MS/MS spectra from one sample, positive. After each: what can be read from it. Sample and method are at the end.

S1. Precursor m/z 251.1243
x=56.9653 y=4
x=57.0706 y=5 C4H9+
x=67.0548 y=5 C5H7+
x=71.0497 y=16 C4H7O+
x=81.0704 y=6 C6H9+
x=89.9204 y=4
x=91.0546 y=5 C7H7+
x=95.0495 y=4 C6H7O+
x=98.9846 y=5
x=107.9013 y=3
x=125.0598 y=7 C7H9O2+
x=163.1116 y=12 C11H15O+ (loss of CH5NaO3)
x=176.9337 y=4
x=176.9804 y=9
x=181.1225 y=4 C11H17O2+ (loss of CH3NaO2)
x=186.9276 y=3
x=186.9646 y=4
x=194.9437 y=7
x=204.9282 y=8
x=222.9386 y=5
x=227.9442 y=6
x=251.1250 y=100 precursor
Result: Ion formula probably C12H20NaO4+. This ion alone may not settle the call. Elutes at 9.8 min.

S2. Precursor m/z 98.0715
x=56.0501 y=100 C3H6N+ (loss of CH2N2)
x=56.9654 y=10
x=57.0453 y=9 C2H5N2+ (loss of C2H3N)
x=70.0657 y=7
x=98.0717 y=49 precursor
Result: Ion C4H8N3+, likely [M+H]+ of C4H7N3; structure open. Elutes at 9.3 min.

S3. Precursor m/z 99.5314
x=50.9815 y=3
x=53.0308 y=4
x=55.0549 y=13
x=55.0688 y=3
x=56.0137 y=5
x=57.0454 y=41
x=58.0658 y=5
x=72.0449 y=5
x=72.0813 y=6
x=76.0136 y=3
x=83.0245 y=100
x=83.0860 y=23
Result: No formula scored well. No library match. Elutes at 9.8 min.

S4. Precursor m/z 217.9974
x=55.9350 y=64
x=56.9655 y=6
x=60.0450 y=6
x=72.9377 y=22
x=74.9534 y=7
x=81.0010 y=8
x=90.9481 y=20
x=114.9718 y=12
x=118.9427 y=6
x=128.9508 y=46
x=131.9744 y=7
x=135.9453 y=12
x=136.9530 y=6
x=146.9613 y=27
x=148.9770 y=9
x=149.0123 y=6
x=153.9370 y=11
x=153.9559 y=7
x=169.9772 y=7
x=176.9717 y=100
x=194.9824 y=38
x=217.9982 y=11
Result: Reads as inorganic or metal-containing ion. Elutes at 9.9 min.

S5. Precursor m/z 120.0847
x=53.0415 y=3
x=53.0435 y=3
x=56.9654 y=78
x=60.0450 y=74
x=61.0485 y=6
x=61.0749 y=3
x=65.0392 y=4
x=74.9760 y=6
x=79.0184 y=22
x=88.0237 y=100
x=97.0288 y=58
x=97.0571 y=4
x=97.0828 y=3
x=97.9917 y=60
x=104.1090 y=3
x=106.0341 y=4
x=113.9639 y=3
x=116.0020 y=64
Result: No formula scored well. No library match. Elutes at 8.9 min.

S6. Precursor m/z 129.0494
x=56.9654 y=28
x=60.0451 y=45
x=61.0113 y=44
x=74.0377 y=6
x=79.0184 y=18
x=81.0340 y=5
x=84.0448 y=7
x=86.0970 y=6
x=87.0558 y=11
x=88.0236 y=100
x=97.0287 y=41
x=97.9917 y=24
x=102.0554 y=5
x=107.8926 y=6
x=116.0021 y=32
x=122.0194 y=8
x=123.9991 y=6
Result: No formula scored well. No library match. Elutes at 8.8 min.

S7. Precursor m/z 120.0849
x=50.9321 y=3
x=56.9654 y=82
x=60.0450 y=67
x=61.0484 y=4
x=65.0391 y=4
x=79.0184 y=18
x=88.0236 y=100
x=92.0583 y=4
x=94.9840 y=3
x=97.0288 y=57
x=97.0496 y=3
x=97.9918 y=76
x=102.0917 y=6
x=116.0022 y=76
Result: No formula scored well. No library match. Elutes at 9.3 min.

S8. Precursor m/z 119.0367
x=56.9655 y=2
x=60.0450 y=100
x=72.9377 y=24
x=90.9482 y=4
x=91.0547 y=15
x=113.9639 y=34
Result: No formula scored well. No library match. Elutes at 8.8 min.

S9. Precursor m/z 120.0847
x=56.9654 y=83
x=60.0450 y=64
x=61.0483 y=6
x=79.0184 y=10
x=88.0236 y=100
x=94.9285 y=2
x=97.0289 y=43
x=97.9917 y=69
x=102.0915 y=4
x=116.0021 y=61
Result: No formula scored well. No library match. Elutes at 10.3 min.

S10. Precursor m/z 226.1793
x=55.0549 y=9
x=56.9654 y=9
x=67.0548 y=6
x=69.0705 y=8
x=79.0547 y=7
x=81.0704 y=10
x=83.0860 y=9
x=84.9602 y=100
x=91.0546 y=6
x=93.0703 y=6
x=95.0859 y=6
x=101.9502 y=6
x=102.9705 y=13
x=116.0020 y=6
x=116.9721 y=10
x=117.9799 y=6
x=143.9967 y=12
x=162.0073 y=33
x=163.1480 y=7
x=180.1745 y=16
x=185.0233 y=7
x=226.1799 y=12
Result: Ion formula probably C13H24NO2+. Some main peaks are unassigned, so the spectrum may be mixed. Elutes at 9.7 min.

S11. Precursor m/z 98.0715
x=56.0501 y=100 C3H6N+ (loss of CH2N2)
x=56.9655 y=11
x=57.0453 y=11 C2H5N2+ (loss of C2H3N)
x=70.0657 y=7
x=98.0717 y=47 precursor
Result: Ion C4H8N3+, likely [M+H]+ of C4H7N3; structure open. Elutes at 9.8 min.

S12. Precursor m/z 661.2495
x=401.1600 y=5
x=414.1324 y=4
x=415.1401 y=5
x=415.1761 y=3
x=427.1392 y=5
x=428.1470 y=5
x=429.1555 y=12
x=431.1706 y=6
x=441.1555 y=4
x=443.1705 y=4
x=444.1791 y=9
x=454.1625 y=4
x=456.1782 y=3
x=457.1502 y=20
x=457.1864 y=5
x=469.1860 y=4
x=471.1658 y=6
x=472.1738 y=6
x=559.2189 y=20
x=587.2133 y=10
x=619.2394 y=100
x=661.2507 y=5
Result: Candidate ion formulas, none certain: C33H41O14+ (100% of fragment height). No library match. Elutes at 9.6 min.

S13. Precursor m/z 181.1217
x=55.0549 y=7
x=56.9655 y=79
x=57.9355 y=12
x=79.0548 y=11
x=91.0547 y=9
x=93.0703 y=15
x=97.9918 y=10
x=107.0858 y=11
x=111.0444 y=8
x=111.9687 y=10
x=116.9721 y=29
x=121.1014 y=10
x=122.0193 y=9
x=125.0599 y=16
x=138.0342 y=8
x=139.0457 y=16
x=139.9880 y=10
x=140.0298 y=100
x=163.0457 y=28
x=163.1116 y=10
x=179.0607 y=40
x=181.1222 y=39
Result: Ion formula probably C11H17O2+. This ion alone may not settle the call. Some main peaks are unassigned, so the spectrum may be mixed. Elutes at 8.9 min.

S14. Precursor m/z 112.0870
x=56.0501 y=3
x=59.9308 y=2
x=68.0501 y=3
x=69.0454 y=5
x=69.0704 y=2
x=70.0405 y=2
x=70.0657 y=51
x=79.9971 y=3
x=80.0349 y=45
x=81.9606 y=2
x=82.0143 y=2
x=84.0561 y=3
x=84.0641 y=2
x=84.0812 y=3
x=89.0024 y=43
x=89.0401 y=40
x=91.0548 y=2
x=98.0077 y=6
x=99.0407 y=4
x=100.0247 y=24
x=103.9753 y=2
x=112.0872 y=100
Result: Fragments with one fitting formula: 84.0812 C5H10N+, 84.0561 C3H6N3+, 70.0657 C4H8N+, 69.0454 C3H5N2+, 68.0501 C4H6N+, 56.0501 C3H6N+. No formula scored well. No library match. Elutes at 8.9 min.

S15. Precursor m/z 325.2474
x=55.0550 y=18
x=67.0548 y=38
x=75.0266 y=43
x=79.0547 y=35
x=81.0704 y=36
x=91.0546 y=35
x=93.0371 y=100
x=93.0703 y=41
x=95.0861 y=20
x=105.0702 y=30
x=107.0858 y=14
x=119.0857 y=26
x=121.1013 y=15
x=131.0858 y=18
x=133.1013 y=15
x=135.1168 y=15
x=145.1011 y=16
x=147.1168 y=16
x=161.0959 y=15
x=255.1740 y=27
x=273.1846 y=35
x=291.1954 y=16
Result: Fragments with one fitting formula: 147.1168 C11H15+, 135.1168 C10H15+, 133.1013 C10H13+, 121.1013 C9H13+, 119.0857 C9H11+, 107.0858 C8H11+, 105.0702 C8H9+, 95.0861 C7H11+, 93.0703 C7H9+, 91.0546 C7H7+, 81.0704 C6H9+, 79.0547 C6H7+, 67.0548 C5H7+, 55.0550 C4H7+. No formula scored well. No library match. Elutes at 9.1 min.

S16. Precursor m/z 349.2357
x=55.0548 y=25 C4H7+
x=57.0341 y=20 C3H5O+
x=67.0548 y=54 C5H7+
x=69.0705 y=22 C5H9+
x=79.0547 y=51 C6H7+
x=81.0704 y=53 C6H9+
x=91.0546 y=49 C7H7+
x=93.0703 y=48 C7H9+
x=95.0495 y=24 C6H7O+
x=95.0859 y=29 C7H11+
x=105.0701 y=47 C8H9+
x=107.0858 y=23 C8H11+
x=109.0650 y=17 C7H9O+
x=117.0700 y=19 C9H9+
x=119.0856 y=27 C9H11+
x=121.0649 y=17 C8H9O+
x=131.0855 y=29 C10H11+
x=133.1011 y=23 C10H13+
x=145.1010 y=21 C11H13+
x=147.1167 y=18 C11H15+
x=257.1896 y=15
x=275.2001 y=100
Result: Ion formula C21H33O4+; adduct and structure open. Elutes at 10.1 min.
Possible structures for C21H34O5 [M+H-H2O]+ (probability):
  CCC=CCC1C(=O)C=CC1CCCCCCCC(=O)OCC(O)CO: 21%
  something else: 79%

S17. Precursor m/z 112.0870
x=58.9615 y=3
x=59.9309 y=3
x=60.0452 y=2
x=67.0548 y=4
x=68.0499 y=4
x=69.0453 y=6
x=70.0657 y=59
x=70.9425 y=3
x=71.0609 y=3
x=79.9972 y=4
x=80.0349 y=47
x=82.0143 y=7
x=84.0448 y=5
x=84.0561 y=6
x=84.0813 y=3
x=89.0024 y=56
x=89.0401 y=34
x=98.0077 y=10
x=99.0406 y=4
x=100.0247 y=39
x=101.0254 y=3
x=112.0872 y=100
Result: Ion formula probably C5H10N3+. The call may need more than this one scan. Elutes at 9.3 min.

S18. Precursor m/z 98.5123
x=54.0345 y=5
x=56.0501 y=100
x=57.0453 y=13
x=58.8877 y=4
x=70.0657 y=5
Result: No formula scored well. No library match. Elutes at 9.3 min.

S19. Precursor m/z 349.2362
x=55.0549 y=26 C4H7+
x=57.0341 y=29 C3H5O+
x=67.0548 y=70 C5H7+
x=69.0705 y=21 C5H9+
x=79.0548 y=57 C6H7+
x=81.0704 y=76 C6H9+
x=91.0546 y=71 C7H7+
x=93.0703 y=55 C7H9+
x=95.0496 y=23 C6H7O+
x=95.0859 y=30 C7H11+
x=105.0701 y=49 C8H9+
x=107.0494 y=19 C7H7O+
x=107.0858 y=22 C8H11+
x=117.0701 y=23 C9H9+
x=119.0857 y=26 C9H11+
x=121.0648 y=26 C8H9O+
x=131.0856 y=27 C10H11+
x=133.1012 y=30 C10H13+
x=145.1010 y=20 C11H13+
x=147.1166 y=26 C11H15+
x=257.1895 y=20
x=275.2001 y=100
Result: Ion formula C21H33O4+; adduct and structure open. Elutes at 9.4 min.
Possible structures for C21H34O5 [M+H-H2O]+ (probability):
  CCC=CCC1C(=O)C=CC1CCCCCCCC(=O)OCC(O)CO: 21%
  something else: 79%

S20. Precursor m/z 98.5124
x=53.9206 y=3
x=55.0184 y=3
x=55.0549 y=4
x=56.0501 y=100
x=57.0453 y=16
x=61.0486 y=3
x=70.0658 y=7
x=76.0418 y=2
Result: No formula scored well. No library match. Elutes at 10.0 min.

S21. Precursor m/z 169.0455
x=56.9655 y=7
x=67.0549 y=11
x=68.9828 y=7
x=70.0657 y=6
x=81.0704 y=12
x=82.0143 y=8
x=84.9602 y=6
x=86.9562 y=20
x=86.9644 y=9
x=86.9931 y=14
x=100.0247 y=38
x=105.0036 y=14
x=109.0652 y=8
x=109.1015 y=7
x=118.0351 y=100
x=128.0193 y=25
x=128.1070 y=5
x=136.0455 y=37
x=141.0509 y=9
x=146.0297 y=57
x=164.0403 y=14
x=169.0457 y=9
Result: Likely magnesium adduct ion: MgC5H9N2O3+. A better scan would help confirm this. Elutes at 9.4 min.

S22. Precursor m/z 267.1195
x=55.0549 y=6 C4H7+
x=56.9655 y=7
x=57.0706 y=3 C4H9+
x=67.0549 y=12 C5H7+
x=69.0705 y=7 C5H9+
x=81.0704 y=10 C6H9+
x=83.0861 y=6 C6H11+
x=84.0846 y=3
x=84.9603 y=5
x=95.0859 y=11 C7H11+
x=101.9504 y=5
x=103.1286 y=4
x=109.1016 y=4 C8H13+
x=202.8960 y=4
x=209.0782 y=20 C9H14NaO4+ (loss of C3H6O)
x=210.9220 y=6
x=215.0095 y=4
x=218.9102 y=8
x=220.9061 y=10
x=239.8286 y=4
x=249.1096 y=7 C12H18NaO4+ (loss of H2O)
x=267.1200 y=100 precursor
Result: Ion formula probably C12H20NaO5+. Elutes at 9.0 min.

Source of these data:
Source: Arabidopsis thaliana
MS platform: Q Exactive
Sample metadata: setting: ambient light; time: 0 h after wounding; material: leaves; genotype: wild type (Col); extract: methanol-water (1:1); treatment: wounding; method: C18 reverse phase, positive ESI, Q Exactive
Title: Athaliana WT mutant 0-6h positive mode
